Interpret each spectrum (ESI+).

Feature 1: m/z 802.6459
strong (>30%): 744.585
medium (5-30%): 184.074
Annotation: Tentative composition C45H90N2O7P+. What was isolated is the M+1 isotope of that ion. It comes off at 405 s.

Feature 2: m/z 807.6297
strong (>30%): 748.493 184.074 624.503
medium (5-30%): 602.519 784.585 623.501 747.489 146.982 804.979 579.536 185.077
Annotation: Composition C45H89N2NaO6P+; not identified further. Another ion of the same compound would help confirm this. It comes off at 389 s.

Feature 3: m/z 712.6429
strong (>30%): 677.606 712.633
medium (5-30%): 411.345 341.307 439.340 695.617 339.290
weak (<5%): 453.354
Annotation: Tentative composition C43H86NO6+. It comes off at 486 s.
Fragment ions: 339.290 C21H39O3+; 341.307 C21H41O3+; 411.345 C25H47O4+; 677.606 C43H81O5+ (loss of H2O + NH3); 695.617 C43H83O6+ (loss of NH3)

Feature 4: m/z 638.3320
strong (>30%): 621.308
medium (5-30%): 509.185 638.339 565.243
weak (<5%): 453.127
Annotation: Tentative composition C33H54NO7P2+. Confidence 0.59. It comes off at 348 s.
Fragment ions: 509.185 C25H35O7P2+; 621.308 C33H51O7P2+ (loss of NH3); 638.339 C33H54NO7P2+ precursor
Chance of each structure for C33H50O7P2 [M+NH4]+: CC(C)(C)c1ccc(OP2OCC3(CO2)COP(=O)(Oc2ccc(C(C)(C)C)cc2C(C)(C)C)OC3)c(C(C)(C)C)c1: 0.39; something else: 0.61

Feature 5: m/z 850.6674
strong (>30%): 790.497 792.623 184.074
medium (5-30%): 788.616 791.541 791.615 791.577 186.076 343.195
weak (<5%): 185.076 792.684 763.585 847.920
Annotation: Tentative composition C50H93NO7P+. It comes off at 440 s.

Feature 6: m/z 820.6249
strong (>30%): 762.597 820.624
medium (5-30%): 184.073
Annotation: Probably PC O-40:6, C48H86NO7P, as [M+H]+. Confidence 0.81. It comes off at 433 s.
Fragment ions: 184.073 C5H15NO4P+; 762.597 C46H83O6P+•; 820.624 C48H87NO7P+ precursor

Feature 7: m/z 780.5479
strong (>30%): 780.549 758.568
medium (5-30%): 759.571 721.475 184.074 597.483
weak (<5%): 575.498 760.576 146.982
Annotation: Tentative composition C42H80NNaO8P+. It comes off at 384 s.

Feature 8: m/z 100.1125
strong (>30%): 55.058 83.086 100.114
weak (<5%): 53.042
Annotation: Losses from the precursor: NH3 to 83.086. Low-mass fragments fit 83.086 C6H11+. It comes off at 465 s.

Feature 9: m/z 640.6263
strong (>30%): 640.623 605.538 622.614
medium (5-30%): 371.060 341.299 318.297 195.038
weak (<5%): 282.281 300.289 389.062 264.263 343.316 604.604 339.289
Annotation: Tentative composition C40H82NO4+. A better scan would help confirm this. It comes off at 499 s.

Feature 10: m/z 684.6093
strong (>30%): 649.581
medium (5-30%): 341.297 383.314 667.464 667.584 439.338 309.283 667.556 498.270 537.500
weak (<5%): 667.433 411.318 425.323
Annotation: C41H82NO6+; most likely C41H78O6 as [M+NH4]+. No structure assigned. Likely class: Glycerolipids. A better scan would help confirm this. Confidence 0.87. It comes off at 463 s.
Fragment ions: 383.314 C23H43O4+; 537.500 C38H65O+; 649.581 C41H77O5+ (loss of H2O + NH3); 667.584 C41H79O6+ (loss of NH3)

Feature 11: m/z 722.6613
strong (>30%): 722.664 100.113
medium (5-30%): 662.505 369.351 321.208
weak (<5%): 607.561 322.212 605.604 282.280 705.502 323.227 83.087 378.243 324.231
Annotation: Low-mass fragments fit 100.113 C6H14N+, 83.087 C6H11+. It comes off at 517 s.

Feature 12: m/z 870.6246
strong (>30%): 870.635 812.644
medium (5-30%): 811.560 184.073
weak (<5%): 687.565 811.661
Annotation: Tentative composition C50H90NNaO7P+. A better scan would help confirm this. It comes off at 451 s.

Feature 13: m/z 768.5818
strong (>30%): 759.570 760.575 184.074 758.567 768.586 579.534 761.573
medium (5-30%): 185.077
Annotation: Composition C44H83NO7P+; not identified further. Much of the strong signal is not assigned to this ion. It comes off at 379 s.

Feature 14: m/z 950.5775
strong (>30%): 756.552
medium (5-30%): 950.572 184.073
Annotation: Tentative composition C49H86NNaO13P+. Another ion of the same compound would help confirm this. Confidence 0.71. It comes off at 352 s.

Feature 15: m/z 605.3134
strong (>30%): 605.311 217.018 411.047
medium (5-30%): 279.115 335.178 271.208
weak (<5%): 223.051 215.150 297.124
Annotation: Tentatively Bis (2,4-di-tert-butylphenyl) pentaerythritol diphosphite, CC(C)(C)c1ccc(OP2OCC3(CO2)COP(Oc2ccc(C(C)(C)C)cc2C(C)(C)C)OC3)c(C(C)(C)C)c1 or a related isomer (C33H50O6P2, [M+H]+). Likely class: Benzene and substituted derivatives. Confidence 0.69. It comes off at 460 s.
Fragment ions: 217.018 C8H11O3P2+; 271.208 C19H27O+; 335.178 C19H28O3P+; 605.311 C33H51O6P2+ precursor
Chance of each structure for C33H50O6P2 [M+H]+: Bis (2,4-di-tert-butylphenyl) pentaerythritol diphosphite, CC(C)(C)c1ccc(OP2OCC3(CO2)COP(Oc2ccc(C(C)(C)C)cc2C(C)(C)C)OC3)c(C(C)(C)C)c1: 0.46; CC(C)Cc1ccc(OP2OCC3(COP(Oc4ccc(C(C)(C)C)cc4CC(C)C)OC3)CO2)c(C(C)(C)C)c1: 0.08; something else: 0.46

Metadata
Sample origin: Homo sapiens
Material: fasted plasma
Method: positive mode QTOF
Clinical group: healthy control
Project: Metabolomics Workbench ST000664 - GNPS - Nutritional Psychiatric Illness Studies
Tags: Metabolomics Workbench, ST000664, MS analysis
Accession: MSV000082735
